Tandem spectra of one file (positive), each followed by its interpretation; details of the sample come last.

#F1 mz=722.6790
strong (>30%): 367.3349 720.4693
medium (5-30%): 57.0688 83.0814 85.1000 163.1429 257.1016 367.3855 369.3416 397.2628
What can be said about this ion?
Ion formula probably C49H88NO2+. Observed at 11.6 min.

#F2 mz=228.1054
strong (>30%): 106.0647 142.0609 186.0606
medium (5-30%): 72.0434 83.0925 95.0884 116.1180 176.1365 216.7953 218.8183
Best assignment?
Small ions: 106.0647 C7H8N+, 72.0434 C3H6NO+. Observed at 10.3 min.

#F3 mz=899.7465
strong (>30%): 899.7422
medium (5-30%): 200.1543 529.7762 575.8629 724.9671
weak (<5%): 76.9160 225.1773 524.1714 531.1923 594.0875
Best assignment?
Ion formula probably C55H104KO6+. This ion alone may not settle the call. Observed at 11.4 min.

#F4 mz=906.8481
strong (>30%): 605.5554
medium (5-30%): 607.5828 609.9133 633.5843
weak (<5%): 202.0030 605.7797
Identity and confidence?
Ion formula C57H112NO6+; adduct and structure open. Observed at 11.7 min.

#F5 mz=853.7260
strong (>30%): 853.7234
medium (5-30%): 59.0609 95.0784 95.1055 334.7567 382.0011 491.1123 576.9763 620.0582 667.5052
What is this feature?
Ion formula C53H98NaO6+; adduct and structure open. This ion alone may not settle the call. Observed at 10.7 min.

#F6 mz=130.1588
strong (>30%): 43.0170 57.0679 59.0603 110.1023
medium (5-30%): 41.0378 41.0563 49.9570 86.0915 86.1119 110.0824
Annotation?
Ion formula C8H20N+; adduct and structure open. Some main peaks are unassigned, so the spectrum may be mixed. Observed at 10.9 min.

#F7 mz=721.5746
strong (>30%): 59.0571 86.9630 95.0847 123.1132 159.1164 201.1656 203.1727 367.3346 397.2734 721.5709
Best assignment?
Small ions: 159.1164 C12H15+. Observed at 11.5 min.

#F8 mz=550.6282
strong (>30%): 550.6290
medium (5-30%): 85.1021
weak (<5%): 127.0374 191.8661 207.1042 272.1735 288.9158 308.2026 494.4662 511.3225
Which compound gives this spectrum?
Ion formula probably C38H80N+. Observed at 10.9 min.

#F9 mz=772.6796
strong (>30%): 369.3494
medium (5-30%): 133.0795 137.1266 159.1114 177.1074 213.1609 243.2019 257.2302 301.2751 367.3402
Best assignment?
Ion formula probably C49H90NO5+. Observed at 10.8 min.
Peak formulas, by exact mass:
- 369.3494 C27H45+

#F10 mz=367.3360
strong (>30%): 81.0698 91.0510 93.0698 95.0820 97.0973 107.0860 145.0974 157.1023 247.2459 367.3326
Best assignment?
Ion formula probably C27H43+. Some main peaks are unassigned, so the spectrum may be mixed. Observed at 11.7 min.

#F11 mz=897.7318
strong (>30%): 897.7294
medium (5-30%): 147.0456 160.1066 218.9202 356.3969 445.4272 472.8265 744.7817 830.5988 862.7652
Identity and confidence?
Ion formula probably C55H102KO6+. This ion alone may not settle the call. Observed at 11.1 min.

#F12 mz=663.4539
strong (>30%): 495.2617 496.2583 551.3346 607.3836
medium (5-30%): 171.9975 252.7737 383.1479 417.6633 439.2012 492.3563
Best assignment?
Likely formula C42H63O4P ([M+H]+, ion C42H64O4P+). Some main peaks are unassigned, so the spectrum may be mixed. Observed at 10.4 min.

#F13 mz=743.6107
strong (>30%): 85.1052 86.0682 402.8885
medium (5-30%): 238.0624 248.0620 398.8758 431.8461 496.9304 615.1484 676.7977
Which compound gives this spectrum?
Ion formula probably C49H84KO2+. This ion alone may not settle the call. Some main peaks are unassigned, so the spectrum may be mixed. Observed at 11.6 min.

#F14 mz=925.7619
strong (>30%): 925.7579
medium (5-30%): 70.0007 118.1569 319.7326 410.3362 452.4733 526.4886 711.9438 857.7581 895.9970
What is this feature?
Ion formula C57H106KO6+; adduct and structure open. This ion alone may not settle the call. Observed at 11.4 min.

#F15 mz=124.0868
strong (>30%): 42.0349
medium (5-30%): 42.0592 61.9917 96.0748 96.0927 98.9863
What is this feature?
Likely formula C6H9N3 ([M+H]+, ion C6H10N3+). Observed at 10.9 min.
Candidates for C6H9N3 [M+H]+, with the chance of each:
- benzene-1,3,5-triamine, Nc1cc(N)cc(N)c1: 35%
- benzene-1,2,4-triamine, Nc1ccc(N)c(N)c1: 4%
- 3,3'-Iminobispropanenitrile, N#CCCNCCC#N: 3%
- other: 58%
Peak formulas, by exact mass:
- 42.0349 C2H4N+

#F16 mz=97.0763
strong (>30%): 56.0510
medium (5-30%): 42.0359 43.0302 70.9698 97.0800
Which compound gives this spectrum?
Ion formula probably C5H9N2+. A better scan would help confirm this. Some main peaks are unassigned, so the spectrum may be mixed. Observed at 10.6 min.

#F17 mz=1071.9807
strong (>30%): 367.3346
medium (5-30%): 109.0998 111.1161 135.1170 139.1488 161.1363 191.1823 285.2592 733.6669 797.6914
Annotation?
Small ions: 139.1488 C10H19+, 135.1170 C10H15+, 111.1161 C8H15+. Observed at 11.5 min.

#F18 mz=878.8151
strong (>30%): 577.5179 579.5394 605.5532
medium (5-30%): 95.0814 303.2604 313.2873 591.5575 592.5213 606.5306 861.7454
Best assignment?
Ion formula C55H108NO6+; adduct and structure open. A better scan would help confirm this. Observed at 11.3 min.

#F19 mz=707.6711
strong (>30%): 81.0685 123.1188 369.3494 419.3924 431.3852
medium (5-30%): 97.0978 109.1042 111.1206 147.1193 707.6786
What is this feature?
Ion formula probably C49H87O2+. Observed at 11.8 min.

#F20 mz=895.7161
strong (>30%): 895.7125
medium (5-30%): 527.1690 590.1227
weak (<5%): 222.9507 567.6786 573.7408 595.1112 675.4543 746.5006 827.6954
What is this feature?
Ion formula C55H100KO6+; adduct and structure open. This ion alone may not settle the call. Observed at 10.6 min.

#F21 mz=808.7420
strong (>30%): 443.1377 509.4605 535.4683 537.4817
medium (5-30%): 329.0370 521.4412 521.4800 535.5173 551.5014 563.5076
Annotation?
Ion formula probably C50H98NO6+. Observed at 10.4 min.

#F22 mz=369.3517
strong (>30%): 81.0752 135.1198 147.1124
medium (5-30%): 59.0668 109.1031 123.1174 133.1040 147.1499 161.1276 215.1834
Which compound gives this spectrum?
Ion formula probably C27H45+. A better scan would help confirm this. Some main peaks are unassigned, so the spectrum may be mixed. Observed at 11.3 min.

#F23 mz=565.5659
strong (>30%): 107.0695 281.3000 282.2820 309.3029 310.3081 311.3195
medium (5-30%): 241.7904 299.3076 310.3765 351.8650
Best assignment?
Ion formula probably C36H73N2O2+. Some main peaks are unassigned, so the spectrum may be mixed. Observed at 10.9 min.

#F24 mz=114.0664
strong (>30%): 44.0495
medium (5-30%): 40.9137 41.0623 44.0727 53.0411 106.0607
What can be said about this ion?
[M+H]+ of C4H7N3O; best candidate, uncertain: Creatinine, CN1CC(=O)NC1=N. Observed at 10.6 min.
Candidates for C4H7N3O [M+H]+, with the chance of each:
- Creatinine, CN1CC(=O)NC1=N: 52%
- other: 48%
Peak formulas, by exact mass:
- 44.0495 C2H6N+

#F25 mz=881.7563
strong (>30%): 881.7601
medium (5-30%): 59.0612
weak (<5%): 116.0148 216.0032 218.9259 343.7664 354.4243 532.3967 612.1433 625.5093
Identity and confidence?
Ion formula probably C57H101O6+. Observed at 11.1 min.

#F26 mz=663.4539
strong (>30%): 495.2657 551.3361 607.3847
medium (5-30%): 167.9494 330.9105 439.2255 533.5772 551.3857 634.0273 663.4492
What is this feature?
Likely formula C42H63O4P ([M+H]+, ion C42H64O4P+). Observed at 11.5 min.
Candidates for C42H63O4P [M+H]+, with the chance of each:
- Tris(2,4-di-tert-butylphenyl)phosphate, CC(C)(C)c1ccc(OP(=O)(Oc2ccc(C(C)(C)C)cc2C(C)(C)C)Oc2ccc(C(C)(C)C)cc2C(C)(C)C)c(C(C)(C)C)c1: 15%
- other: 85%
Peak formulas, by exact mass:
- 495.2657 C30H40O4P+
- 607.3847 C38H56O4P+
- 663.4492 precursor

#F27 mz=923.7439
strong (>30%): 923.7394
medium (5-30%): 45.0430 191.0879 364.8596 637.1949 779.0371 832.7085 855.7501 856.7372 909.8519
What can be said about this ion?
Ion formula probably C57H104KO6+. This ion alone may not settle the call. Observed at 11.0 min.

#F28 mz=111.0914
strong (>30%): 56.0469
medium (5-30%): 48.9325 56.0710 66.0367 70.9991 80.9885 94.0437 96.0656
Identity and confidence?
Ion formula probably C6H11N2+. Some main peaks are unassigned, so the spectrum may be mixed. Observed at 11.5 min.

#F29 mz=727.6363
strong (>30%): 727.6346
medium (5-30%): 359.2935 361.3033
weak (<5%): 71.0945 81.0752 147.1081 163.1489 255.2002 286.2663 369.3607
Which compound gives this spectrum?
Likely formula C49H84O2 ([M+Na]+, ion C49H84NaO2+). This ion alone may not settle the call. Observed at 11.6 min.
Peak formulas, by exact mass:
- 361.3033 C22H42NaO2+
- 727.6346 precursor

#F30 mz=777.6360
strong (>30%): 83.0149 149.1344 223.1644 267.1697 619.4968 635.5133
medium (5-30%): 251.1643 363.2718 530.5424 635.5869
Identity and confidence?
Ion formula probably C49H86NaO5+. This ion alone may not settle the call. Some main peaks are unassigned, so the spectrum may be mixed. Observed at 10.7 min.

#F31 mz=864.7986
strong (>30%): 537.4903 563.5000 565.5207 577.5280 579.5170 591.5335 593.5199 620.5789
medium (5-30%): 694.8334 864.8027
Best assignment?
Ion formula C54H106NO6+; adduct and structure open. Observed at 11.2 min.

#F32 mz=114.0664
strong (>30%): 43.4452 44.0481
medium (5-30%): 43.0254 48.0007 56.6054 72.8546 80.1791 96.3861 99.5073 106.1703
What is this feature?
Ion formula probably C4H8N3O+. Some main peaks are unassigned, so the spectrum may be mixed. Observed at 11.3 min.

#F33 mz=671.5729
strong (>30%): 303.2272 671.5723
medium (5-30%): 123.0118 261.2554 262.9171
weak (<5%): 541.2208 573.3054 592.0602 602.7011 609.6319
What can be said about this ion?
Likely the lipid CE 18:2 (C45H76O2, [M+Na]+). This ion alone may not settle the call. Observed at 10.6 min.
Peak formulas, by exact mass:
- 303.2272 C18H32NaO2+
- 671.5723 precursor

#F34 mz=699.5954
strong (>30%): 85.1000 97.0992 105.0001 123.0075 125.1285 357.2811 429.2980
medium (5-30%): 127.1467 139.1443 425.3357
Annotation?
Small ions: 127.1467 C9H19+, 85.1000 C6H13+. Observed at 11.5 min.

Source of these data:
Preparation in this study: Urine frozen at -80 C; analysed by Q-TOF LC-MS/MS in positive mode; pooled group samples injected at two volumes.
Run type: pooled QC
Method: Q-TOF LC-MS/MS positive mode
Dataset: Metabolomics Workbench ST000329 - GNPS - Minimal change disease and focal segmental sclerosis in urine
